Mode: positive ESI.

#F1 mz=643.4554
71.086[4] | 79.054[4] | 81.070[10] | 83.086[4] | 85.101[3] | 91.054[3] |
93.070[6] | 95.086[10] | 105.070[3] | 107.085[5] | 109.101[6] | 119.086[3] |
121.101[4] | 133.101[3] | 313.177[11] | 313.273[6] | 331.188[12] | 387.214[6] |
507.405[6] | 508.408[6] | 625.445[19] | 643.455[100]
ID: Tentative composition C39H63O7+. This scan alone may not settle the call. (p = 0.70). Elutes at 13.9 min.
Peak formulas, by exact mass: 71.086 = C5H11+ | 79.054 = C6H7+ | 81.070 = C6H9+ | 83.086 = C6H11+ | 85.101 = C6H13+ | 91.054 = C7H7+ | 93.070 = C7H9+ | 95.086 = C7H11+ | 105.070 = C8H9+ | 107.085 = C8H11+ | 109.101 = C8H13+ | 119.086 = C9H11+ | 121.101 = C9H13+ | 133.101 = C10H13+ | 313.273 = C19H37O3+ | 507.405 = C31H55O5+ | 508.408 = C38H52+• | 625.445 = C39H61O6+ (loss of H2O) | 643.455 = C39H63O7+ precursor

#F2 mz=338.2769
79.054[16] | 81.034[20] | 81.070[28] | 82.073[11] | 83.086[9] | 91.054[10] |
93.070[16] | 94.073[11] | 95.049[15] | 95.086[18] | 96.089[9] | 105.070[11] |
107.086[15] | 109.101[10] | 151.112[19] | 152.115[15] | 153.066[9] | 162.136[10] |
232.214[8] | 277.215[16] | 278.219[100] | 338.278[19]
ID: Likely formula C21H36O3 ([M+H]+, ion C21H37O3+). What was isolated is the M+1 isotope of that ion. (p = 0.72). Elutes at 14.0 min.

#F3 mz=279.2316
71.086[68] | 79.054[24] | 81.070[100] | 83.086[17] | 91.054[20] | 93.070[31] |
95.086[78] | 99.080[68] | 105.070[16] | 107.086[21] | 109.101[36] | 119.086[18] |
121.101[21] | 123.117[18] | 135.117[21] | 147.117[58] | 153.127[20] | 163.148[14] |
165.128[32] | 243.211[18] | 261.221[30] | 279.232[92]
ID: Composition C18H31O2+; not identified further. Likely class: Fatty Acyls. (p = 1.00). Elutes at 14.1 min.
Peak formulas, by exact mass: 71.086 = C5H11+ | 79.054 = C6H7+ | 81.070 = C6H9+ | 83.086 = C6H11+ | 91.054 = C7H7+ | 93.070 = C7H9+ | 95.086 = C7H11+ | 99.080 = C6H11O+ | 105.070 = C8H9+ | 107.086 = C8H11+ | 109.101 = C8H13+ | 119.086 = C9H11+ | 121.101 = C9H13+ | 123.117 = C9H15+ | 135.117 = C10H15+ | 147.117 = C11H15+ | 153.127 = C10H17O+ | 163.148 = C12H19+ | 165.128 = C11H17O+ | 243.211 = C18H27+ (loss of 2 H2O) | 261.221 = C18H29O+ (loss of H2O) | 279.232 = C18H31O2+ precursor

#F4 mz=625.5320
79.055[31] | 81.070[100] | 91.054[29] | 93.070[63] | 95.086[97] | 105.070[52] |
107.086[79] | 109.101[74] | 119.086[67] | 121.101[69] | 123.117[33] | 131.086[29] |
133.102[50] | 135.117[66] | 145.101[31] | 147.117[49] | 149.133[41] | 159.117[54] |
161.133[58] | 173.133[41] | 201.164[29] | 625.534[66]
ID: Tentative composition C45H69O+. (p = 0.58). Elutes at 14.3 min.
Peak formulas, by exact mass: 79.055 = C6H7+ | 81.070 = C6H9+ | 91.054 = C7H7+ | 93.070 = C7H9+ | 95.086 = C7H11+ | 105.070 = C8H9+ | 107.086 = C8H11+ | 109.101 = C8H13+ | 119.086 = C9H11+ | 121.101 = C9H13+ | 123.117 = C9H15+ | 131.086 = C10H11+ | 133.102 = C10H13+ | 135.117 = C10H15+ | 145.101 = C11H13+ | 147.117 = C11H15+ | 149.133 = C11H17+ | 159.117 = C12H15+ | 161.133 = C12H17+ | 173.133 = C13H17+ | 201.164 = C15H21+ | 625.534 = C45H69O+ precursor

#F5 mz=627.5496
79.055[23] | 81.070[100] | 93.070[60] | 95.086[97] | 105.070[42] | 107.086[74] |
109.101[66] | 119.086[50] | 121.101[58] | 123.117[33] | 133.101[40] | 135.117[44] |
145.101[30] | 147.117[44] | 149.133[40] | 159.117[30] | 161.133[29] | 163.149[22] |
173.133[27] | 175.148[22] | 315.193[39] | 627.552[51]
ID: Candidate ion formulas, none certain: C45H71O+ 0.72. Under C45H71O+: fragment formulas: 175.148 C13H19+, 173.133 C13H17+, 163.149 C12H19+, 161.133 C12H17+, 159.117 C12H15+, 149.133 C11H17+, 147.117 C11H15+, 145.101 C11H13+, 135.117 C10H15+, 133.101 C10H13+, 123.117 C9H15+, 121.101 C9H13+, 119.086 C9H11+, 109.101 C8H13+, 107.086 C8H11+, 105.070 C8H9+, 95.086 C7H11+, 93.070 C7H9+, 81.070 C6H9+, 79.055 C6H7+. Elutes at 14.4 min.

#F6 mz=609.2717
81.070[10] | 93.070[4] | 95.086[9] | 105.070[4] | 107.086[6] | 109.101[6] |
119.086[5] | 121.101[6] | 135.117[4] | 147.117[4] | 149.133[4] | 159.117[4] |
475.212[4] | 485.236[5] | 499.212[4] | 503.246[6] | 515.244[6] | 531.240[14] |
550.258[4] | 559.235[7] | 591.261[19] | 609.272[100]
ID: Tentative composition C35H37N4O6+. (p = 0.55). Elutes at 14.4 min.
Peak formulas, by exact mass: 81.070 = C6H9+ | 93.070 = C7H9+ | 95.086 = C7H11+ | 105.070 = C8H9+ | 107.086 = C8H11+ | 109.101 = C8H13+ | 119.086 = C9H11+ | 121.101 = C9H13+ | 135.117 = C10H15+ | 147.117 = C11H15+ | 149.133 = C11H17+ | 159.117 = C12H15+ | 531.240 = C33H31N4O3+ (loss of C2H6O3) | 559.235 = C34H31N4O4+ (loss of CH6O2) | 591.261 = C35H35N4O5+ (loss of H2O) | 609.272 = C35H37N4O6+ precursor

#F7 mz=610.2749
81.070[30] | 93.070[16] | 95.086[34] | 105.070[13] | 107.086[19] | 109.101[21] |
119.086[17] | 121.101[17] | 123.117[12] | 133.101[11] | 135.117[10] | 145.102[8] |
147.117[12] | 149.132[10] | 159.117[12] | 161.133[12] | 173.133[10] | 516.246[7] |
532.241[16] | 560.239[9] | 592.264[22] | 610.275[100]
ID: Precursor loses H2O to 592.264. Fragments with one fitting formula: 173.133 C13H17+, 161.133 C12H17+, 159.117 C12H15+, 149.132 C11H17+, 147.117 C11H15+, 145.102 C11H13+, 135.117 C10H15+, 133.101 C10H13+, 123.117 C9H15+, 121.101 C9H13+, 119.086 C9H11+, 109.101 C8H13+, 107.086 C8H11+, 105.070 C8H9+, 95.086 C7H11+, 93.070 C7H9+, 81.070 C6H9+. Candidate ion formulas, none certain: C32H40N3O9+ 0.37. Elutes at 14.5 min.

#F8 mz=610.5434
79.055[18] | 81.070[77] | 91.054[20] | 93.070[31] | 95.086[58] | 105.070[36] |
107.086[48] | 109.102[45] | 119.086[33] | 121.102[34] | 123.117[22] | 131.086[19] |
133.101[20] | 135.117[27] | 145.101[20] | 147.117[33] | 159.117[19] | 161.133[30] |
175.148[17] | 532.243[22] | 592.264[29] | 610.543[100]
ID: Fragments with one fitting formula: 161.133 C12H17+, 159.117 C12H15+, 147.117 C11H15+, 145.101 C11H13+, 135.117 C10H15+, 133.101 C10H13+, 131.086 C10H11+, 123.117 C9H15+, 121.102 C9H13+, 119.086 C9H11+, 109.102 C8H13+, 107.086 C8H11+, 105.070 C8H9+, 95.086 C7H11+, 93.070 C7H9+, 91.054 C7H7+, 81.070 C6H9+, 79.055 C6H7+. Possible markers: 91.054 (benzyl or tropylium). Elutes at 14.5 min.

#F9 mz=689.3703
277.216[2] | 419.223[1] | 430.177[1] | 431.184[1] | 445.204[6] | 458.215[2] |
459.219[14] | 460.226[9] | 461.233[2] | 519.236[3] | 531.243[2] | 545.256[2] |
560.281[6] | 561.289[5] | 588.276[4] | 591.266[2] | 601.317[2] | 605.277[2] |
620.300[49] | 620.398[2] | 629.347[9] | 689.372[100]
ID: Tentative composition C42H49N4O5+. (p = 0.50). Elutes at 14.5 min.
Peak formulas, by exact mass: 560.281 = C37H38NO4+ | 588.276 = C38H38NO5+ | 605.277 = C36H37N4O5+ (loss of C6H12) | 620.300 = C37H40N4O5+• | 629.347 = C40H45N4O3+ (loss of C2H4O2) | 689.372 = C42H49N4O5+ precursor

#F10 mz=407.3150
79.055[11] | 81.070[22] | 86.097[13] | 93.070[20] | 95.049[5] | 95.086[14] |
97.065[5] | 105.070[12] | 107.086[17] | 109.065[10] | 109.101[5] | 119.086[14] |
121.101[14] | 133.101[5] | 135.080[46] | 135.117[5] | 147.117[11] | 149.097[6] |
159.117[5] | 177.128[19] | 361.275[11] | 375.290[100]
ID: Precursor loses CH4O to 375.290. Fragments with one fitting formula: 159.117 C12H15+, 149.097 C10H13O+, 147.117 C11H15+, 135.117 C10H15+, 135.080 C9H11O+, 133.101 C10H13+, 121.101 C9H13+, 119.086 C9H11+, 109.101 C8H13+, 109.065 C7H9O+, 107.086 C8H11+, 105.070 C8H9+, 95.086 C7H11+, 95.049 C6H7O+, 93.070 C7H9+, 86.097 C5H12N+, 81.070 C6H9+, 79.055 C6H7+. Elutes at 14.6 min.

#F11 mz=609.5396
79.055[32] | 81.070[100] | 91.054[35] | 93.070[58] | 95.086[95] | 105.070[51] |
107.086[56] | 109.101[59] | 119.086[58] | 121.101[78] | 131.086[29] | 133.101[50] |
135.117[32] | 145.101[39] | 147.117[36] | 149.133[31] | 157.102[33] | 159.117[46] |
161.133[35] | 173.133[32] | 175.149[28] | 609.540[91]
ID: Candidate ion formulas, none certain: C45H69+ 0.74. Under C45H69+: assigned ions: 175.149 C13H19+, 173.133 C13H17+, 161.133 C12H17+, 159.117 C12H15+, 157.102 C12H13+, 149.133 C11H17+, 147.117 C11H15+, 145.101 C11H13+, 135.117 C10H15+, 133.101 C10H13+, 131.086 C10H11+, 121.101 C9H13+, 119.086 C9H11+, 109.101 C8H13+, 107.086 C8H11+, 105.070 C8H9+, 95.086 C7H11+, 93.070 C7H9+, 91.054 C7H7+, 81.070 C6H9+, 79.055 C6H7+. Elutes at 14.6 min.

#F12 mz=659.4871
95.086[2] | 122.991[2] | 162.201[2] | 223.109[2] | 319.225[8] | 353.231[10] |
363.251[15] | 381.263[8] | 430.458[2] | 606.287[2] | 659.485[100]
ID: Fragments with one fitting formula: 95.086 C7H11+. Candidate ion formulas, none certain: C38H68NaO7+ 0.12. Elutes at 14.7 min.

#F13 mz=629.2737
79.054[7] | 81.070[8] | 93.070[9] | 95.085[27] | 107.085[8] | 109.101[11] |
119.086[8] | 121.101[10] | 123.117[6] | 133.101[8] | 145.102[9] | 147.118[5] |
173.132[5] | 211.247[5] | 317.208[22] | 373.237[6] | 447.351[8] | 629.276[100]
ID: Fragments with one fitting formula: 173.132 C13H17+, 147.118 C11H15+, 133.101 C10H13+, 123.117 C9H15+, 121.101 C9H13+, 119.086 C9H11+, 109.101 C8H13+, 107.085 C8H11+, 95.085 C7H11+, 93.070 C7H9+, 81.070 C6H9+, 79.054 C6H7+. Elutes at 15.0 min.

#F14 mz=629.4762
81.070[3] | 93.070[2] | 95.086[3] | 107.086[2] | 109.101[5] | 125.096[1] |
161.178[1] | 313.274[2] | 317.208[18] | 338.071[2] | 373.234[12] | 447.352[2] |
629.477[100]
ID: Tentative composition C37H66NaO6+. Elutes at 15.0 min.
Peak formulas, by exact mass: 81.070 = C6H9+ | 93.070 = C7H9+ | 95.086 = C7H11+ | 107.086 = C8H11+ | 109.101 = C8H13+ | 125.096 = C8H13O+ | 313.274 = C19H37O3+ | 317.208 = C18H30NaO3+ | 373.234 = C21H34NaO4+ | 629.477 = C37H66NaO6+ precursor

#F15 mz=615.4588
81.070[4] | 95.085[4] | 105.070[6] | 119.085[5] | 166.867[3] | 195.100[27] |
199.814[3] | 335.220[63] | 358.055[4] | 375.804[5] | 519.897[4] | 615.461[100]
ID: Tentative composition C36H64NaO6+. (p = 0.74). Elutes at 15.5 min.
Peak formulas, by exact mass: 81.070 = C6H9+ | 95.085 = C7H11+ | 105.070 = C8H9+ | 119.085 = C9H11+ | 195.100 = C9H16NaO3+ | 335.220 = C18H32NaO4+ | 615.461 = C36H64NaO6+ precursor

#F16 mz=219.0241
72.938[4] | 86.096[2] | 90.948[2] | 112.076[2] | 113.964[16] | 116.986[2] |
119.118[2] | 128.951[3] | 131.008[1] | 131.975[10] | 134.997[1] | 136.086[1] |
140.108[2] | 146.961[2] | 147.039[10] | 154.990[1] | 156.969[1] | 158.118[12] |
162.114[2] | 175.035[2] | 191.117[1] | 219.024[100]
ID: Probably not a sample metabolite as such: iron adduct ion, FeC6H15N2OS+. (p = 0.80). Elutes at 15.5 min.

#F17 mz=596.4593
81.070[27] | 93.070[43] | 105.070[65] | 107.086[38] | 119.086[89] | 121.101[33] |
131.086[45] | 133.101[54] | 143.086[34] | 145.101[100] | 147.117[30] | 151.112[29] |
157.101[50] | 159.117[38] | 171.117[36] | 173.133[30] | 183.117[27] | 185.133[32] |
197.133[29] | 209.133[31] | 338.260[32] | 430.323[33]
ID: Fragments with one fitting formula: 173.133 C13H17+, 171.117 C13H15+, 159.117 C12H15+, 157.101 C12H13+, 151.112 C10H15O+, 147.117 C11H15+, 145.101 C11H13+, 143.086 C11H11+, 133.101 C10H13+, 131.086 C10H11+, 121.101 C9H13+, 119.086 C9H11+, 107.086 C8H11+, 105.070 C8H9+, 93.070 C7H9+, 81.070 C6H9+. Candidate ion formulas, none certain: C38H63NO2P+ 0.13. Elutes at 15.5 min.

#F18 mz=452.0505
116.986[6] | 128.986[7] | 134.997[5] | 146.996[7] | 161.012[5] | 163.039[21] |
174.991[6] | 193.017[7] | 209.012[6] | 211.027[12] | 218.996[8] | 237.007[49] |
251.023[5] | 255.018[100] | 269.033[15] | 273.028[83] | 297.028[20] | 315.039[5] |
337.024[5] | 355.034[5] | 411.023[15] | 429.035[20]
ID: Likely metal adduct ion. (p = 0.87). Elutes at 15.6 min.

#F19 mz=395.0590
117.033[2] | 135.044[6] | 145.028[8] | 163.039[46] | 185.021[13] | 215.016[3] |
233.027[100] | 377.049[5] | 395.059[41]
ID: [M+Na]+ of C15H16O11; a weak lead is 2-O-caffeoylglucaric acid, O=C(C=Cc1ccc(O)c(O)c1)OC(C(=O)O)C(O)C(O)C(O)C(=O)O or something close to it. Likely class: Organooxygen compounds. (p = 0.53). Elutes at 15.6 min.
Candidates for C15H16O11 [M+Na]+, with the chance of each: 36% 2-O-caffeoylglucaric acid, O=C(C=Cc1ccc(O)c(O)c1)OC(C(=O)O)C(O)C(O)C(O)C(=O)O | 4% O=C(C=Cc1ccc(O)c(O)c1)OC(=O)C(O)C(O)C(O)C(O)C(=O)O | 60% none of these
Peak formulas, by exact mass: 135.044 = C8H7O2+ | 145.028 = C9H5O2+ | 163.039 = C9H7O3+ | 185.021 = C9H6NaO3+ | 233.027 = C6H10NaO8+ | 377.049 = C15H14NaO10+ (loss of H2O) | 395.059 = C15H16NaO11+ precursor

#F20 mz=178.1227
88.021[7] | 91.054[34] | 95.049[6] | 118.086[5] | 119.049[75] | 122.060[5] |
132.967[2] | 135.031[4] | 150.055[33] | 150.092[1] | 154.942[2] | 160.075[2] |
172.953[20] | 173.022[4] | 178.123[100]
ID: Composition C11H16NO+; not identified further. This scan alone may not settle the call. (p = 0.98). Elutes at 15.8 min.
Candidates for C11H16NO [M]+, with the chance of each: 11% [(E)-2-(4-hydroxyphenyl)ethenyl]-trimethylazanium, C[N+](C)(C)C=Cc1ccc(O)cc1 | 9% trimethyl(phenacyl)azanium, C[N+](C)(C)CC(=O)c1ccccc1 | 5% trimethyl-(4-methylbenzoyl)azanium, Cc1ccc(C(=O)[N+](C)(C)C)cc1 | 5% (2-formylphenyl)methyl-trimethylazanium, C[N+](C)(C)Cc1ccccc1C=O | 70% none of these
Peak formulas, by exact mass: 91.054 = C7H7+ (loss of C4H9NO) | 95.049 = C6H7O+ (loss of C5H9N) | 119.049 = C8H7O+ (loss of C3H9N) | 122.060 = C7H8NO+ (loss of C4H8) | 178.123 = C11H16NO+ precursor

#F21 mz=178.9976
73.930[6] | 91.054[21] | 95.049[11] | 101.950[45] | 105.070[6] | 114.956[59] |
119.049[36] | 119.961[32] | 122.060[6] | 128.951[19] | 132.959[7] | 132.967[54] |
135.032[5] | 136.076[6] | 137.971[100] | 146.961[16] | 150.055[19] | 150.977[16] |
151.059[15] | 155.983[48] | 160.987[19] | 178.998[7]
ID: Likely inorganic or metal-containing ion. (p = 0.80). Elutes at 16.0 min.

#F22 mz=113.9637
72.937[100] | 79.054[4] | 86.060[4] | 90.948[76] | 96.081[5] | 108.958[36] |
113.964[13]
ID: Probably not a sample metabolite as such: iron adduct ion, FeC2H4NO+. (p = 0.97). Elutes at 16.5 min.

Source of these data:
Source: Solanum lycopersicum
Acquired on: Q Exactive
Sample metadata: extract: methanol-water (1:1); method: Scherzo column, positive ESI, Q Exactive; time: 24h; material: Seedling
Data set: Tomato Endophyte Positive Mode
MassIVE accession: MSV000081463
